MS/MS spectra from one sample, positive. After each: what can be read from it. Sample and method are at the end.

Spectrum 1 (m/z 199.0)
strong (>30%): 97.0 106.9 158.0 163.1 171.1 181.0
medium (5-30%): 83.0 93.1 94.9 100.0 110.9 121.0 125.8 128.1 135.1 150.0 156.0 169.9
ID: Reads as inorganic or metal-containing ion. Estimated probability 0.65. Elutes at 2760 s. CE 35.

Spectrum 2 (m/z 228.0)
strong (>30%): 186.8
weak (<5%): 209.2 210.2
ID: Reads as inorganic or metal-containing ion. Estimated probability 0.65. Elutes at 2736 s. CE 35.

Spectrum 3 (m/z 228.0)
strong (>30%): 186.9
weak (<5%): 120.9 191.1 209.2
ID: Reads as inorganic or metal-containing ion. Estimated probability 0.65. Elutes at 2896 s. CE 35.

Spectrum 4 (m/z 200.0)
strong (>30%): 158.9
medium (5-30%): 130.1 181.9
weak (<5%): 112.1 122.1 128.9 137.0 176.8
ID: Reads as inorganic or metal-containing ion. Estimated probability 0.65. Elutes at 2983 s. CE 35.

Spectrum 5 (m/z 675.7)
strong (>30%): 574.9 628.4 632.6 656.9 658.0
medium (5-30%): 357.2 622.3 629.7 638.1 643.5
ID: Reads as inorganic or metal-containing ion. Estimated probability 0.65. Elutes at 2752 s. CE 35.

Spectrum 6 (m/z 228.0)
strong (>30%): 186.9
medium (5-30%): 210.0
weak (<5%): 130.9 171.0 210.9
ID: Reads as inorganic or metal-containing ion. Estimated probability 0.65. Elutes at 2784 s. CE 35.

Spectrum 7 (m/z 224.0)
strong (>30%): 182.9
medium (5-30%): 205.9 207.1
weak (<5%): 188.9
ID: Reads as inorganic or metal-containing ion. Estimated probability 0.65. The spectrum may be mixed. Elutes at 2695 s. CE 35.

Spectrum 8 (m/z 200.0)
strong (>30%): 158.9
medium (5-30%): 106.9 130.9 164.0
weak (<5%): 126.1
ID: Reads as inorganic or metal-containing ion. Estimated probability 0.65. The spectrum may be mixed. Elutes at 3011 s. CE 35.

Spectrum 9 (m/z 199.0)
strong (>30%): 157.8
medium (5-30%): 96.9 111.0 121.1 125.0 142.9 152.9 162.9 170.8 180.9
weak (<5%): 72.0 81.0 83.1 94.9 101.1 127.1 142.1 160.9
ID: Reads as inorganic or metal-containing ion. Estimated probability 0.65. The spectrum may be mixed. Elutes at 3055 s. CE 35.

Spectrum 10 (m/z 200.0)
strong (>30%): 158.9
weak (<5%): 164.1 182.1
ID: Reads as inorganic or metal-containing ion. Estimated probability 0.65. Elutes at 2693 s. CE 35.

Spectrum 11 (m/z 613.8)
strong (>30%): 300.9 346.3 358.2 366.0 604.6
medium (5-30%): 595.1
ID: Reads as inorganic or metal-containing ion. Estimated probability 0.65. The spectrum may be mixed. Elutes at 2909 s. CE 35.

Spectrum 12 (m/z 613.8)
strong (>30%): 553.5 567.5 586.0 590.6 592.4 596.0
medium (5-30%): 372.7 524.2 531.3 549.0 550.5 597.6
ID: Reads as inorganic or metal-containing ion. Estimated probability 0.65. The spectrum may be mixed. Elutes at 2777 s. CE 35.

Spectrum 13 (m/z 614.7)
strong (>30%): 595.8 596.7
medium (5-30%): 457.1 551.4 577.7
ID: Reads as inorganic or metal-containing ion. Estimated probability 0.65. Elutes at 2898 s. CE 35.

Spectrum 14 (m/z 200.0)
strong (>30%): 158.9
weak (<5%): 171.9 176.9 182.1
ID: Reads as inorganic or metal-containing ion. Estimated probability 0.65. Elutes at 2806 s. CE 35.

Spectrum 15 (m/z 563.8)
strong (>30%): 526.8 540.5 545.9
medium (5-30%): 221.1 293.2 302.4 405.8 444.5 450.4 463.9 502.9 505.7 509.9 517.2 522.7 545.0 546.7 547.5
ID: Reads as inorganic or metal-containing ion. Estimated probability 0.65. The spectrum may be mixed. Elutes at 2874 s. CE 35.

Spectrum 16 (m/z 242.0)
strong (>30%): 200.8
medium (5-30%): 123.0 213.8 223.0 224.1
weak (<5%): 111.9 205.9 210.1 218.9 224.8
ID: Reads as inorganic or metal-containing ion. Estimated probability 0.65. Elutes at 2815 s. CE 35.

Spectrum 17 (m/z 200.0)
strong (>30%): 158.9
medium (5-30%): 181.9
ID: Reads as inorganic or metal-containing ion. Estimated probability 0.65. Elutes at 2906 s. CE 35.

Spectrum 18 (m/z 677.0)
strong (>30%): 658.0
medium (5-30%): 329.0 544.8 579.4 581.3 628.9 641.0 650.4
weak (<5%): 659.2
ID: Reads as inorganic or metal-containing ion. Estimated probability 0.65. Elutes at 2802 s. CE 35.

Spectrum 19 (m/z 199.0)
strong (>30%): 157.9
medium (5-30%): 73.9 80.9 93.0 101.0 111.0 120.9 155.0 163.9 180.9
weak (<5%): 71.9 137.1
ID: Reads as inorganic or metal-containing ion. Estimated probability 0.65. Elutes at 3054 s. CE 35.

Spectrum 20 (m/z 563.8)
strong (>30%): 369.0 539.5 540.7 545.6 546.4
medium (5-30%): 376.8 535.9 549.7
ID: Reads as inorganic or metal-containing ion. Estimated probability 0.65. Elutes at 3015 s. CE 35.

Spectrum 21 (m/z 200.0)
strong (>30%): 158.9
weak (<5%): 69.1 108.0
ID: Reads as inorganic or metal-containing ion. Estimated probability 0.65. The spectrum may be mixed. Elutes at 2808 s. CE 35.

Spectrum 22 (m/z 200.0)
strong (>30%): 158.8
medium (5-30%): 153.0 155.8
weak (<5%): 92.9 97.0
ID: Reads as inorganic or metal-containing ion. Estimated probability 0.65. The spectrum may be mixed. Elutes at 3058 s. CE 35.

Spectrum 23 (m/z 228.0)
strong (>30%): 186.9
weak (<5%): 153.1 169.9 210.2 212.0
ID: Reads as inorganic or metal-containing ion. Estimated probability 0.65. Elutes at 2738 s. CE 35.

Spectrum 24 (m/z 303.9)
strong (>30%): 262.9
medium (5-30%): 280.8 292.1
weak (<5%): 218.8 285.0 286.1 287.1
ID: Reads as inorganic or metal-containing ion. Estimated probability 0.65. Elutes at 2815 s. CE 35.

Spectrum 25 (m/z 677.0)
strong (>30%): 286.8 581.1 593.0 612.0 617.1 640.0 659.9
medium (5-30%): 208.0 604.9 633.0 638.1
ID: Reads as inorganic or metal-containing ion. Estimated probability 0.65. Elutes at 3013 s. CE 35.

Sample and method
Mass spectrometer: LTQ-FT (Thermo Fisher Scientific)
Run details: blank injection
Dataset: Untargeted metabolome analysis of foods using LC-MS (1)
